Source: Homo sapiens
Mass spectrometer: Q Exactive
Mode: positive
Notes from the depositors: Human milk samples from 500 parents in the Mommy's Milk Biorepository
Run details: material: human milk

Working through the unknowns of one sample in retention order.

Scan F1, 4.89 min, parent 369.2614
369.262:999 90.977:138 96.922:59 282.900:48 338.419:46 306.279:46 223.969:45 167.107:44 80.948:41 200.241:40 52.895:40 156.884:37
Best ion formula, uncertain: C19H38NaO5+. This ion alone may not settle the call.

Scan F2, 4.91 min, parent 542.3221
184.073:999[C5H15NO4P+] 104.107:792[C5H14NO+] 146.982:422 86.097:346[C5H12N+] 483.249:135 337.274:68[C21H37O3+] 542.320:47[C28H49NO7P+ (precursor)] 109.101:46[C8H13+] 484.254:41 83.086:37 286.686:36 484.090:36 101.912:35 214.952:34 510.799:33 69.070:33 125.000:32 303.747:31
Likely the lipid LPC 20:5 (C28H48NO7P, [M+H]+).

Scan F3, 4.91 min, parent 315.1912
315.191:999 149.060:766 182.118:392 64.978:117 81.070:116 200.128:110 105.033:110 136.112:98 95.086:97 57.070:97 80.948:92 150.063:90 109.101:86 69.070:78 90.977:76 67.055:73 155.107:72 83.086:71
Fragments with one fitting formula: 155.107 C9H15O2+, 136.112 C9H14N+, 109.101 C8H13+, 95.086 C7H11+, 83.086 C6H11+, 81.070 C6H9+, 69.070 C5H9+, 67.055 C5H7+, 57.070 C4H9+. Candidate ion formulas, none certain: C15H27N2O5+ (score 0.19, explains 78%). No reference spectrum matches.

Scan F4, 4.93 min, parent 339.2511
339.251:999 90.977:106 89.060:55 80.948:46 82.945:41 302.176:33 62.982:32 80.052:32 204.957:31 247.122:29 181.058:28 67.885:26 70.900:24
The ion is C18H36NaO4+. This ion alone may not settle the call.

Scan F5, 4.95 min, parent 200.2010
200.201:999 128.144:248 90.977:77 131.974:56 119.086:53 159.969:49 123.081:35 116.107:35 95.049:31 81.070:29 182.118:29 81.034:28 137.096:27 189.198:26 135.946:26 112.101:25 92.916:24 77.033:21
C12H26NO+; most likely C12H25NO as [M+H]+. No structure assigned.

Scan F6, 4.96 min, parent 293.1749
237.112:999[C13H17O4+ (C4H8 lost)] 209.117:490[C12H17O3+ (C5H8O lost)] 90.977:358 181.050:346[C9H9O4+] 57.070:193[C4H9+] 153.055:151[C8H9O3+] 238.116:135 158.964:135 111.044:91[C6H7O2+] 247.122:88 219.102:84[C13H15O3+ (C4H10O lost)] 210.121:75 191.107:71[C12H15O2+] 293.175:60[C17H25O4+ (precursor)] 195.102:56[C11H15O3+ (C6H10O lost)] 229.111:56 182.053:48 277.216:45
Best ion formula, uncertain: C17H25O4+.

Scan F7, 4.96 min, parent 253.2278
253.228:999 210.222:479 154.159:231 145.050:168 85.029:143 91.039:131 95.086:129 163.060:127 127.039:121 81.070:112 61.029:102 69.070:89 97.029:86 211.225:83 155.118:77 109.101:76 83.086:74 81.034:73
Neutral losses: HNCO to 210.222. Fragments with one fitting formula: 155.118 C8H15N2O+, 154.159 C10H20N+, 109.101 C8H13+, 95.086 C7H11+, 83.086 C6H11+, 81.070 C6H9+, 81.034 C5H5O+, 69.070 C5H9+. No formula scored well. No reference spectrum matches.

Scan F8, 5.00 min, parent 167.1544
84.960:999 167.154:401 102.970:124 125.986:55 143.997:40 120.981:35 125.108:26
Best ion formula, uncertain: C10H19N2+. Possibly formed in the source. Much of the strong signal is not assigned to this ion.

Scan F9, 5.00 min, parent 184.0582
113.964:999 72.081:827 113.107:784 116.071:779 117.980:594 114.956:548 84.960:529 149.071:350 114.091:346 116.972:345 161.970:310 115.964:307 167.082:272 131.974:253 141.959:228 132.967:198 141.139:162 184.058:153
Best ion formula, uncertain: C6H11NNaO4+. Much of the strong signal is not assigned to this ion.

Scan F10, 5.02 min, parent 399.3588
296.295:999[C19H38NO+] 297.298:254 74.097:139[C4H12N+] 80.948:57 90.977:31 313.154:30 249.032:29 332.057:28 217.855:27 71.086:27 111.044:26 264.766:26 73.029:23
[M+H]+ of C23H46N2O3; probably pendecamaine, CCCCCCCCCCCCCCCC(=O)NCCC[N+](C)(C)CC(=O)[O-] or a near isomer. Likely class: Carboxylic acids and derivatives.
Ranked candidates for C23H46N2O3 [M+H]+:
pendecamaine, CCCCCCCCCCCCCCCC(=O)NCCC[N+](C)(C)CC(=O)[O-] (0.80)
not listed (0.20)

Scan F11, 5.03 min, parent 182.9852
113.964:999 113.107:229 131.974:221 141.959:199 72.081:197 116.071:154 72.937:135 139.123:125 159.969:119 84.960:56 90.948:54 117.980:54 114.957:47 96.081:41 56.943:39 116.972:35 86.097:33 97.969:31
Reads as inorganic or metal-containing ion.

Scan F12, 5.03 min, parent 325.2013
209.117:999[C12H17O3+] 237.112:881[C13H17O4+ (C5H12O lost)] 210.121:152 269.139:136[C14H21O5+ (C4H8 lost)] 238.116:130 153.055:99[C8H9O3+] 293.175:90[C17H25O4+ (CH4O lost)] 57.070:80[C4H9+] 111.044:64[C6H7O2+] 181.050:60[C9H9O4+] 115.039:36 307.227:32 181.122:30 325.201:29[C18H29O5+ (precursor)] 191.107:27 289.215:25 85.029:23 219.102:22
C18H29O5+; most likely C18H28O5 as [M+H]+. No structure assigned.

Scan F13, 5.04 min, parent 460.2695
133.065:999[C9H9O+] 119.086:761[C9H11+] 281.139:253[C15H21O5+] 135.081:187[C9H11O+] 134.068:167 149.096:79[C10H13O+] 90.977:57 131.070:56[C6H11O3+] 229.045:50 267.933:48 142.026:46 61.065:40
Best ion formula, uncertain: C26H38NO6+.

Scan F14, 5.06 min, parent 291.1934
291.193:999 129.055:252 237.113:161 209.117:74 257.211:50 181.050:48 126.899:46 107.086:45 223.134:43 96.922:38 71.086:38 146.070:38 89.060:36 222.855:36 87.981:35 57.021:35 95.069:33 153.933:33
The ion is C16H28NaO3+. This ion alone may not settle the call.

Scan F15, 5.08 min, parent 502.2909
120.966:999 164.008:914[C2H8NNaO4P+] 339.290:614[C21H39O3+] 459.249:329[C21H41NaO7P+ (C2H5N lost)] 81.070:158[C6H9+] 69.070:145[C5H9+] 340.293:134 93.070:129[C7H9+] 95.086:115[C7H11+] 502.291:88[C23H46NNaO7P+ (precursor)] 57.034:85[C3H5O+] 67.055:81[C5H7+] 83.086:81[C6H11+] 121.101:78[C9H13+] 109.101:77[C8H13+] 123.117:76[C9H15+] 119.086:75[C9H11+] 135.117:62[C10H15+]
The ion is C23H46NNaO7P+. Likely class: Glycerophospholipids.

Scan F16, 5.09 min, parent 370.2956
307.227:999[C19H31O3+ (C2H9NO lost)] 289.216:470[C19H29O2+ (C2H11NO2 lost)] 308.231:256 165.127:253[C11H17O+] 290.219:110 237.113:106 81.070:101[C6H9+] 209.117:91 95.086:88[C7H11+] 261.222:73[C18H29O+] 325.201:68 293.175:66 71.086:66[C5H11+] 269.139:65 181.159:62[C12H21O+] 129.055:60[C6H9O3+] 145.997:59 93.070:54[C7H9+]
C21H40NO4+; most likely C21H36O4 as [M+NH4]+. No structure assigned.

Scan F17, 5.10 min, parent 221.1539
57.070:999[C4H9+ (*C(C)(C)C)] 90.977:276 58.066:196 165.091:194[C10H13O2+ (*C1=CC(=O)C=C(C(C)(C)C)C1=O)] 178.122:179 119.049:175[C8H7O+] 137.060:110[C8H9O2+ (C6H12 lost)] 137.096:84[C9H13O+ (C5H8O lost)] 221.154:65[C14H21O2+ (precursor)] 91.054:54[C7H7+] 58.074:53 163.040:48 151.075:47[C9H11O2+ (C5H10 lost)] 203.081:41 165.055:40 149.024:37 93.070:37 60.081:34
Likely 2,6-Di-tert-butyl-1,4-benzoquinone, CC(C)(C)C1=CC(=O)C=C(C(C)(C)C)C1=O (C14H20O2, [M+H]+).
Ranked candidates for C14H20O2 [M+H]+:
2,6-Di-tert-butyl-1,4-benzoquinone, CC(C)(C)C1=CC(=O)C=C(C(C)(C)C)C1=O (0.82)
CC(C)(C)C1=CC(=O)C(C(C)(C)C)=CC1=O (0.07)
not listed (0.11)

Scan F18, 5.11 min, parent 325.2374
194.118:999 307.227:507[C19H31O3+ (H2O lost)] 209.117:405[C12H17O3+] 237.112:401 165.127:368[C11H17O+] 121.101:278[C9H13+] 268.191:258 289.216:248[C19H29O2+ (2 H2O lost)] 209.154:240[C13H21O2+] 95.086:232[C7H11+] 71.086:201[C5H11+] 176.107:196 212.128:175 261.221:167[C18H29O+ (CH2O2 + H2O lost)] 167.107:162[C10H15O2+] 308.230:154 149.096:146[C10H13O+] 98.984:128
Best ion formula, uncertain: C19H33O4+.
Ranked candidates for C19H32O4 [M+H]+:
Lichesterinic acid, CCCCCCCCCCCCCC1OC(=O)C(C)=C1C(=O)O (0.14)
5-butanoyl-2-decyl-4-hydroxy-2,3-dihydropyran-6-one, CCCCCCCCCCC1CC(O)=C(C(=O)CCC)C(=O)O1 (0.04)
not listed (0.82)

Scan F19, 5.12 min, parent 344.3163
88.076:999[C4H10NO+] 283.263:315[C18H35O2+ (C2H7NO lost)] 106.086:234[C4H12NO2+] 344.316:211[C20H42NO3+ (precursor)] 70.066:167[C4H8N+] 284.267:71 89.079:33 89.060:29 71.086:25 82.945:24 323.845:24 95.085:22 165.857:21 195.876:21 58.992:20
[M+H]+ of C20H41NO3; a weak lead is N,N-bis(2-hydroxyethyl)hexadecanamide, CCCCCCCCCCCCCCCC(=O)N(CCO)CCO or something close to it.
Ranked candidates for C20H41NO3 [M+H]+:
N,N-bis(2-hydroxyethyl)hexadecanamide, CCCCCCCCCCCCCCCC(=O)N(CCO)CCO (0.65)
2-(2-hydroxyethylamino)ethyl hexadecanoate, CCCCCCCCCCCCCCCC(=O)OCCNCCO (in silico) (0.04)
not listed (0.31)

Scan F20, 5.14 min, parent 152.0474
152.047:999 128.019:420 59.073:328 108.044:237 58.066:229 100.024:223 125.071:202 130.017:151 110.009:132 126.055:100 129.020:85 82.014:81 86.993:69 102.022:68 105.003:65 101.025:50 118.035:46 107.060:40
The ion is C6H11KNO+. This ion alone may not settle the call.

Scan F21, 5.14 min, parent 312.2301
98.984:999[H4O4P+] 155.047:130[C4H12O4P+] 211.110:116[C8H20O4P+] 267.172:70[C12H28O4P+ (C2H7N lost)] 109.101:34 277.217:27 107.967:27 81.070:26 57.070:25 107.086:24 285.936:21 146.098:21 135.117:20
Best ion formula, uncertain: C14H35NO4P+. Likely class: Organic phosphoric acids and derivatives.
Ranked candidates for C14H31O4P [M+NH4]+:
dibutyl hexyl phosphate, CCCCCCOP(=O)(OCCCC)OCCCC (0.11)
butyl ethyl octyl phosphate, CCCCCCCCOP(=O)(OCC)OCCCC (0.04)
not listed (0.85)

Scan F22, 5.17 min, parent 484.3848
89.060:999[C4H9O2+] 133.086:430[C6H13O3+] 57.070:209[C4H9+] 71.086:186[C5H11+] 85.101:179[C6H13+] 177.112:128[C8H17O4+] 229.217:74[C14H29O2+] 73.065:62[C4H9O+] 293.109:61 220.278:60 166.901:58 191.216:57 384.352:56 117.027:56 274.011:54 223.946:54 134.055:52 64.074:48
[M+NH4]+ of C24H50O8; a weak lead is CCCCCCCCCCOCCOCCOCCOCCOCCOCCOCCO or something close to it. Likely class: Organooxygen compounds.
Ranked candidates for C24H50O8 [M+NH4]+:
CCCCCCCCCCOCCOCCOCCOCCOCCOCCOCCO (0.64)
not listed (0.36)

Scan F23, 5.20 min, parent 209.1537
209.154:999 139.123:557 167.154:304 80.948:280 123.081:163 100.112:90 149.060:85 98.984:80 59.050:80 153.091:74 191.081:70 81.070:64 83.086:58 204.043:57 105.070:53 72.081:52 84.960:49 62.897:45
Best ion formula, uncertain: C13H21O2+. This scan alone may not settle the call.

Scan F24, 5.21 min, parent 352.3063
89.060:999 133.086:320 335.279:299[C18H39O5+ (NH3 lost)] 80.948:293 195.123:275[C8H19O5+] 71.086:270[C5H11+] 85.101:210[C6H13+] 57.070:210[C4H9+] 90.977:208 148.993:98 158.964:83 151.097:73[C6H15O4+] 336.282:71 307.845:63 277.973:63 321.366:62 335.262:59 214.818:55
[M+NH4]+ of C18H38O5; a weak lead is 2-[2-[2-(2-decoxyethoxy)ethoxy]ethoxy]ethanol, CCCCCCCCCCOCCOCCOCCOCCO or something close to it. Likely class: Organooxygen compounds.
Ranked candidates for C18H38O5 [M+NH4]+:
2-[2-[2-(2-decoxyethoxy)ethoxy]ethoxy]ethanol, CCCCCCCCCCOCCOCCOCCOCCO (0.60)
2-[2-[2-[2-(8-methylnonoxy)ethoxy]ethoxy]ethoxy]ethanol, CC(C)CCCCCCCOCCOCCOCCOCCO (0.07)
not listed (0.33)

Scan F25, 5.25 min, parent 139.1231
139.123:999[C8H15N2+ (precursor)] 74.097:266[C4H12N+ (C4H3N lost)] 116.972:137 122.060:103 111.092:79[C6H11N2+ (C2H4 lost)] 98.097:72[C6H12N+ (C2H3N lost)] 97.076:63[C5H9N2+ (C3H6 lost)] 94.065:61[C6H8N+ (C2H7N lost)] 113.964:58 70.066:42[C4H8N+ (C4H7N lost)] 98.961:42 81.034:40 121.076:36 111.969:33 121.040:32 73.040:26 96.081:25[C6H10N+ (C2H5N lost)] 95.049:25
Best ion formula, uncertain: C8H15N2+.
